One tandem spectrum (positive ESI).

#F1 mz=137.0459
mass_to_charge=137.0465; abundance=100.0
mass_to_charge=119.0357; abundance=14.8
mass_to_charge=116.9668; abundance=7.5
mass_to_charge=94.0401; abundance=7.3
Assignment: Likely formula C5H4N4O ([M+H]+, ion C5H5N4O+). Confidence 0.78. The spectrum may be mixed. Retention time: 318 s. CE 35.
Assigned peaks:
m/z 94.0401 C4H4N3+
m/z 119.0357 C5H3N4+
m/z 137.0465 precursor
Possible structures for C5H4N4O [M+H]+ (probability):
0.41 2-Hydroxypurine, O=c1ncc2[nH]cnc2[nH]1
0.08 Hypoxanthine, Oc1ncnc2nc[nH]c12
0.03 N-(5-cyano-1H-imidazol-4-yl)formamide, N#Cc1[nH]cnc1NC=O (in silico)
0.48 none of these

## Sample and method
Sample origin: Vibrio cholerae
Instrument: Thermo Fusion Orbitrap
Material: bacterial cells
Method: hilic pos
Strain: N16961 background
This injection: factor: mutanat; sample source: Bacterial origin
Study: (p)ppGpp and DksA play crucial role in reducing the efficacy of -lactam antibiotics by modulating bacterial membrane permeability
